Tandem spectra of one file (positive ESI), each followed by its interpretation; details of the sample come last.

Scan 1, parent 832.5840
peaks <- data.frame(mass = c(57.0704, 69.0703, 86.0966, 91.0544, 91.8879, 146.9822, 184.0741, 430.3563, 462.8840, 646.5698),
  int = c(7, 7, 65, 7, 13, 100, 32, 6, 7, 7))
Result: Ion formula C48H83NO8P+; adduct and structure open. This scan alone may not settle the call. Some main peaks are unassigned, so the spectrum may be mixed. Retention 6.3 min.

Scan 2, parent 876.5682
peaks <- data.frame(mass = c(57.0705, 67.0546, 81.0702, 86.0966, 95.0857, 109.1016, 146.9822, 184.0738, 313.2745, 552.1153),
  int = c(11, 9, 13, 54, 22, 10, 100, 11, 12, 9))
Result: Small ions: 109.1016 C8H13+, 95.0857 C7H11+, 86.0966 C5H12N+, 81.0702 C6H9+, 67.0546 C5H7+, 57.0705 C4H9+. Retention 6.5 min.

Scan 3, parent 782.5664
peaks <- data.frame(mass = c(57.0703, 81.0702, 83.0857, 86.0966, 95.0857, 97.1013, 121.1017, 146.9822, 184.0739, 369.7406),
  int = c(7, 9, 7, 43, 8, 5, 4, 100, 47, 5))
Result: C42H82NNaO8P+; most likely C42H82NO8P as [M+Na]+. No structure assigned. Estimated probability 0.72. Retention 6.5 min.
Assigned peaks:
146.9822 = C2H5NaO4P+
121.1017 = C9H13+
97.1013 = C7H13+
95.0857 = C7H11+
86.0966 = C5H12N+
83.0857 = C6H11+
81.0702 = C6H9+
57.0703 = C4H9+

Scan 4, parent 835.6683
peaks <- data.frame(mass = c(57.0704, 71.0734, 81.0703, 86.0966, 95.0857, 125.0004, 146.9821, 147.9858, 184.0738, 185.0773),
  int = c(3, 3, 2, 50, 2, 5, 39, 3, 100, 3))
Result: Ion formula probably C47H93N2NaO6P+. Estimated probability 0.60. Retention 6.6 min.
Assigned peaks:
146.9821 = C2H5NaO4P+
86.0966 = C5H12N+

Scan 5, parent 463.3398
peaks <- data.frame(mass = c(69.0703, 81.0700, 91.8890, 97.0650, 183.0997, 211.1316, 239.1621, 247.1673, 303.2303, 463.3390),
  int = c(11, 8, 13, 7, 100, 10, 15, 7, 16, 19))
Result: Small ions: 97.0650 C6H9O+, 81.0700 C6H9+, 69.0703 C5H9+. Retention 6.6 min.

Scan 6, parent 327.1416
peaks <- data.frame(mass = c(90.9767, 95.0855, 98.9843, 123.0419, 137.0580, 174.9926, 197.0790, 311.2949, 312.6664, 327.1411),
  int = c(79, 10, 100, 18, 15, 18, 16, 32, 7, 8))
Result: Ion formula probably C14H24NaO7+. This spectrum alone may not be enough to confirm it. Estimated probability 0.73. Retention 6.8 min.
Assigned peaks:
327.1411 = precursor
197.0790 = C8H14NaO4+
137.0580 = C6H10NaO2+
123.0419 = C5H8NaO2+
95.0855 = C7H11+

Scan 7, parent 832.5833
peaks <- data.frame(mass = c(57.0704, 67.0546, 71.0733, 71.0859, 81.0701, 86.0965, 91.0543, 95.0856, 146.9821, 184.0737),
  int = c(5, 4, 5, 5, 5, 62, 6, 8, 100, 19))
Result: C46H84NNaO8P+; most likely C46H84NO8P as [M+Na]+. No structure assigned. Likely class: Glycerophospholipids. Estimated probability 0.83. Retention 6.9 min.
Assigned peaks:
146.9821 = C2H5NaO4P+
95.0856 = C7H11+
91.0543 = C7H7+
86.0965 = C5H12N+
81.0701 = C6H9+
71.0859 = C5H11+
67.0546 = C5H7+
57.0704 = C4H9+

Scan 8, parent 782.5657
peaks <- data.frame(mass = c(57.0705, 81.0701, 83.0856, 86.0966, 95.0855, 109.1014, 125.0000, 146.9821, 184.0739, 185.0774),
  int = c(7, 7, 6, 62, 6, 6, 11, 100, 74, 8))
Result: C42H82NNaO8P+; most likely C42H82NO8P as [M+Na]+. No structure assigned. Estimated probability 0.74. Retention 7.2 min.
Assigned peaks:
146.9821 = C2H5NaO4P+
109.1014 = C8H13+
95.0855 = C7H11+
86.0966 = C5H12N+
83.0856 = C6H11+
81.0701 = C6H9+
57.0705 = C4H9+

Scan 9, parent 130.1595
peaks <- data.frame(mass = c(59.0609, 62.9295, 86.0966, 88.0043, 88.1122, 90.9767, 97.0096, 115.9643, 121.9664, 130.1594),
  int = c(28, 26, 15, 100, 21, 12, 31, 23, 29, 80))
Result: Ion formula C8H20N+; adduct and structure open. Some main peaks are unassigned, so the spectrum may be mixed. Retention 8.3 min.

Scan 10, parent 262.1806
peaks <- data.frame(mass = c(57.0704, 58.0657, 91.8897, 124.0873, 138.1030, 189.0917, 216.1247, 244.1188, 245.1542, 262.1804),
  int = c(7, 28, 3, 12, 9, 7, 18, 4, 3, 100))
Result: Ion formula C16H24NO2+; adduct and structure open. This scan alone may not settle the call. Retention 8.3 min.

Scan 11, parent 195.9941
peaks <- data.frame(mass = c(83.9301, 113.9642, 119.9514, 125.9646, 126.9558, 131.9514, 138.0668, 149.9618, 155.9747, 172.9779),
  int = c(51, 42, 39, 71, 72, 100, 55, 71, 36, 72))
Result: Likely inorganic or metal-containing ion. Estimated probability 0.80. Retention 9.4 min.

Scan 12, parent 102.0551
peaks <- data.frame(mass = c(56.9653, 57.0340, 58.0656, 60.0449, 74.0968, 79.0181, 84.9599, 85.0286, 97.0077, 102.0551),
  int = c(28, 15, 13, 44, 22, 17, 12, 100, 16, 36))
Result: C4H8NO2+; most likely C4H7NO2 as [M+H]+. No structure assigned. Estimated probability 0.81. Retention 9.9 min.
Assigned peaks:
102.0551 = precursor
85.0286 = C4H5O2+ loss of NH3
60.0449 = C2H6NO+ loss of C2H2O
58.0656 = C3H8N+ loss of CO2
57.0340 = C3H5O+ loss of CH3NO

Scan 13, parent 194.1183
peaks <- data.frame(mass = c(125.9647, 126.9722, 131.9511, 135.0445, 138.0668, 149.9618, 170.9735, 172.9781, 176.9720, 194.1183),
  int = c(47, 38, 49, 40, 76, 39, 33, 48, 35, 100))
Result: Ion formula probably C11H16NO2+. This spectrum alone may not be enough to confirm it. Some main peaks are unassigned, so the spectrum may be mixed. Retention 10.0 min.

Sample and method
Organism or sample type: Homo sapiens
Instrument: Q Exactive
Study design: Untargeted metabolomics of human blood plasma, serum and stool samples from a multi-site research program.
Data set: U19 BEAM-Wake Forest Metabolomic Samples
